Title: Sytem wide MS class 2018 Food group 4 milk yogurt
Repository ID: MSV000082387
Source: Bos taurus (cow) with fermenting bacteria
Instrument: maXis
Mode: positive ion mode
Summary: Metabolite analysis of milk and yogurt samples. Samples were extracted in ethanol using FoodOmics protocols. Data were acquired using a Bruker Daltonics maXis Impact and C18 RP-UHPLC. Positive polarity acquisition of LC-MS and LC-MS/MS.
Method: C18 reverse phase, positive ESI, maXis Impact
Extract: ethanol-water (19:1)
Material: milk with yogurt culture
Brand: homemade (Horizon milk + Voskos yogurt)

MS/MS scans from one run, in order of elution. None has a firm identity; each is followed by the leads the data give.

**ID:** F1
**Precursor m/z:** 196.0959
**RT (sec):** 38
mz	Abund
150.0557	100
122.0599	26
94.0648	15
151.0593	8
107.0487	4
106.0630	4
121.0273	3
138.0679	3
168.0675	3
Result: Tentative composition C10H14NO3+.
Assigned peaks: m/z 150.0557 C8H8NO2+ | m/z 122.0599 C7H8NO+ | m/z 107.0487 C7H7O+ | m/z 94.0648 C6H8N+

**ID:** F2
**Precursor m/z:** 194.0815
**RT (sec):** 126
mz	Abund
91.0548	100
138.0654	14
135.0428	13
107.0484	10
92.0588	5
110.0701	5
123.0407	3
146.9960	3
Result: Tentative composition C10H12NO3+. The call may need more than this one scan.
Assigned peaks: m/z 107.0484 C7H7O+ | m/z 91.0548 C7H7+

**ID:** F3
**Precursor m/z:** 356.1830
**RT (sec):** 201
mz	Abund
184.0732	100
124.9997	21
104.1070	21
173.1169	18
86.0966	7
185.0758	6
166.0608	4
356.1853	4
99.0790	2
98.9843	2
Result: Probably LPC 6:0, C14H30NO7P, as [M+H]+.
Assigned peaks: m/z 356.1853 C14H31NO7P+ precursor | m/z 184.0732 C5H15NO4P+ | m/z 173.1169 C9H17O3+ | m/z 124.9997 C2H6O4P+ | m/z 104.1070 C5H14NO+ | m/z 86.0966 C5H12N+

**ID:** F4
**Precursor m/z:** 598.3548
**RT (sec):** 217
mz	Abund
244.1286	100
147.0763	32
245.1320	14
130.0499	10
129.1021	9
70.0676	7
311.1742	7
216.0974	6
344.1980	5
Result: By mass alone: 147.0763 C5H11N2O3+, 130.0499 C5H8NO3+.

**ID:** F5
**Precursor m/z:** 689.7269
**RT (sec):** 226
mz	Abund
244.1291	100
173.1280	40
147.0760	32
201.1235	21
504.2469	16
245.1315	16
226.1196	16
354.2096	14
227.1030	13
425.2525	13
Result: By mass alone: 147.0760 C5H11N2O3+.

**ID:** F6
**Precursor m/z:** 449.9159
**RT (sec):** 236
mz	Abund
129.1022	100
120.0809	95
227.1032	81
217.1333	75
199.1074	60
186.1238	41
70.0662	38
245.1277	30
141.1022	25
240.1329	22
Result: By mass alone: 141.1022 C7H13N2O+, 129.1022 C6H13N2O+, 120.0809 C8H10N+.

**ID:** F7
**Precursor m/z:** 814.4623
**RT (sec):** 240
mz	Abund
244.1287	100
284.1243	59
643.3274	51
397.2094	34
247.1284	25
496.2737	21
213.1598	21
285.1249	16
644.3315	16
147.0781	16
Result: Unassigned.

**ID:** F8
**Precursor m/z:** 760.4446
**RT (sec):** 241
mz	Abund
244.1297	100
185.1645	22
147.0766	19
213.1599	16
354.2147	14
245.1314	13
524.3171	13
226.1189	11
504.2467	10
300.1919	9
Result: By mass alone: 147.0766 C5H11N2O3+.

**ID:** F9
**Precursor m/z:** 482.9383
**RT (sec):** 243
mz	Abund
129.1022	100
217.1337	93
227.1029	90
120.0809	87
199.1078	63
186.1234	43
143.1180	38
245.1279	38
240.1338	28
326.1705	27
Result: By mass alone: 143.1180 C7H15N2O+, 129.1022 C6H13N2O+, 120.0809 C8H10N+.

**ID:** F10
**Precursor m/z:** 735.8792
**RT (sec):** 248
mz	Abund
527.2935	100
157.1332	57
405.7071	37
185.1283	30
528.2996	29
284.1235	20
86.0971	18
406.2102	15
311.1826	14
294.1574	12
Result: By mass alone: 86.0971 C5H12N+.

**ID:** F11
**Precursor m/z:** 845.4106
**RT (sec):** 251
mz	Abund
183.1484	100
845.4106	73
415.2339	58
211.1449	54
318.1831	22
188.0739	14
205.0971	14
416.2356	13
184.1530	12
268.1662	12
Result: Not annotated.

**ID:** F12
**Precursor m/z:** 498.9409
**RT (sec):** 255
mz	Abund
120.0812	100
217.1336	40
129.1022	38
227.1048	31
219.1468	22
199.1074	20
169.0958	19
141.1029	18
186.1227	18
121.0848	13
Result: By mass alone: 141.1029 C7H13N2O+, 129.1022 C6H13N2O+, 120.0812 C8H10N+.

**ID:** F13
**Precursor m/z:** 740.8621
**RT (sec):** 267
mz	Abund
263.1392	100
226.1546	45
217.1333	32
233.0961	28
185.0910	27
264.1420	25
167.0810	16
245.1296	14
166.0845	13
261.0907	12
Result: Unknown.

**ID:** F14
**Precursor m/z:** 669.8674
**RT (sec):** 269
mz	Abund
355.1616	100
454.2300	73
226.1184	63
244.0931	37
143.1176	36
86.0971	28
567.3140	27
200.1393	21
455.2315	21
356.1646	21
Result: By mass alone: 86.0971 C5H12N+.

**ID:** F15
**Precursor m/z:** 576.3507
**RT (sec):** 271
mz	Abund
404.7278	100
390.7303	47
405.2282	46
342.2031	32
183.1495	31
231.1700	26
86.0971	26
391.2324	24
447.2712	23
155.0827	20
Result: Tentative composition C28H46N7O6+. The call may need more than this one scan.
Assigned peaks: m/z 447.2712 C22H35N6O4+ | m/z 405.2282 C23H33O6+ | m/z 231.1700 C11H23N2O3+ | m/z 183.1495 C10H19N2O+ | m/z 86.0971 C5H12N+

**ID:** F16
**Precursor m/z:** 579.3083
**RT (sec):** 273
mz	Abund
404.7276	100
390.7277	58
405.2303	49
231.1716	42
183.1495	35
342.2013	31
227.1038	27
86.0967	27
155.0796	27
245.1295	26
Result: By mass alone: 86.0967 C5H12N+.

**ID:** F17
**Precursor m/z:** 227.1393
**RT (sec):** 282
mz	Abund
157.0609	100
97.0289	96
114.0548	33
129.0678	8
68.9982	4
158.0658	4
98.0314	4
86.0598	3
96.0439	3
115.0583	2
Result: [M+H]+ of C11H18N2O3; best candidate, uncertain: pentobarbital, CCCC(C)C1(CC)C(=O)NC(=O)NC1=O. Likely class: Azolidines.
Ranked candidates for C11H18N2O3 [M+H]+: pentobarbital, CCCC(C)C1(CC)C(=O)NC(=O)NC1=O 58% | 5-ethyl-5-pentan-3-yl-1,3-diazinane-2,4,6-trione, CCC(CC)C1(CC)C(=O)NC(=O)NC1=O 6% | Amobarbital, CCC1(CCC(C)C)C(=O)N=C(O)NC1=O 6% | 5-ethyl-1-pentan-2-yl-1,3-diazinane-2,4,6-trione, CCCC(C)N1C(=O)NC(=O)C(CC)C1=O 5% | not listed 25%
Assigned peaks: m/z 157.0609 C6H9N2O3+ | m/z 114.0548 C5H8NO2+ | m/z 97.0289 C5H5O2+

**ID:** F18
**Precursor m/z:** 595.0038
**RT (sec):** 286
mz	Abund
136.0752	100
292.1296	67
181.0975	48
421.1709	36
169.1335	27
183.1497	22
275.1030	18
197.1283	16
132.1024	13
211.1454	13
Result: By mass alone: 132.1024 C6H14NO2+.

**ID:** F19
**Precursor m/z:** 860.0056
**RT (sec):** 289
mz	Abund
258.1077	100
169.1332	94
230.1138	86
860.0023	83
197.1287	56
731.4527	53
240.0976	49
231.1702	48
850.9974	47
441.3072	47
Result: No confident match or formula.

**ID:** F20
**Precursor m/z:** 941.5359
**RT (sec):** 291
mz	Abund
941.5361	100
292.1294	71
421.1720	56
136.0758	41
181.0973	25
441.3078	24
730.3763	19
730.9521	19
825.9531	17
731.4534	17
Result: By mass alone: 136.0758 C8H10NO+.

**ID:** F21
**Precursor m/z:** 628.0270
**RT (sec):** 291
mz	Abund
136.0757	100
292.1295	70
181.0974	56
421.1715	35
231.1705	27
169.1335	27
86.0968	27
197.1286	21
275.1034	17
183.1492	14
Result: By mass alone: 136.0757 C8H10NO+, 86.0968 C5H12N+.

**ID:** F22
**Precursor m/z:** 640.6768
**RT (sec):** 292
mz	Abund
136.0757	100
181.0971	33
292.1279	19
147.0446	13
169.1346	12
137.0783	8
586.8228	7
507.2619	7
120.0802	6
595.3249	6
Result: By mass alone: 136.0757 C8H10NO+, 120.0802 C8H10N+.

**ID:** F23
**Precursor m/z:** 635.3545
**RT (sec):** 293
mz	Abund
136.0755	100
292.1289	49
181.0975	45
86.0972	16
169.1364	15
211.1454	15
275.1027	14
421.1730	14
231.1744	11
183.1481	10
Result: By mass alone: 86.0972 C5H12N+.

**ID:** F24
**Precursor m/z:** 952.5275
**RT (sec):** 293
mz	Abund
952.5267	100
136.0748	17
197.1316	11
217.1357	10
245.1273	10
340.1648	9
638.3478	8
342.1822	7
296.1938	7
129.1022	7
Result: By mass alone: 129.1022 C6H13N2O+.

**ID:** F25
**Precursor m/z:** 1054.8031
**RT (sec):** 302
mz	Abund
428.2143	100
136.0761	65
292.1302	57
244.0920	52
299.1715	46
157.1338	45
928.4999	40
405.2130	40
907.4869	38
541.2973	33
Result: By mass alone: 157.1338 C8H17N2O+, 136.0761 C8H10NO+.

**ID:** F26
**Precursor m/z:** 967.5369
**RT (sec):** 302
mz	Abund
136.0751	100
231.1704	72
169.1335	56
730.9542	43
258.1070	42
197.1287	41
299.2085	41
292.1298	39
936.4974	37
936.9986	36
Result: Mass differences fit CH5N to 936.4974.

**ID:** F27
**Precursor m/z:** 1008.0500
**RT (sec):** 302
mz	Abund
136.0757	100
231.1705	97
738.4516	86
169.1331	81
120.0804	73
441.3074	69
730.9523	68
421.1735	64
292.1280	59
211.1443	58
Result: By mass alone: 136.0757 C8H10NO+, 120.0804 C8H10N+.

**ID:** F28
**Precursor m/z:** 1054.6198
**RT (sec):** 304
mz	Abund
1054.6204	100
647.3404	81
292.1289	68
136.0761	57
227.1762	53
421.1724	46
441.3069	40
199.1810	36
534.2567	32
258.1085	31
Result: By mass alone: 136.0761 C8H10NO+.

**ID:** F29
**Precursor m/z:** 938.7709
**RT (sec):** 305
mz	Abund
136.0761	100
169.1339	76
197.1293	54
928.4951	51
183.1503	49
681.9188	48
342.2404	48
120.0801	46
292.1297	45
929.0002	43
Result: By mass alone: 169.1339 C9H17N2O+, 136.0761 C8H10NO+, 120.0801 C8H10N+.

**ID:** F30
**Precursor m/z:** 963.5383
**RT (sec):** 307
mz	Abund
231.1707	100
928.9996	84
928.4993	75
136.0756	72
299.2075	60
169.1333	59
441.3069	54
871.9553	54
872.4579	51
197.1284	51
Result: Mass differences fit H2O + NH3 to 928.4993.
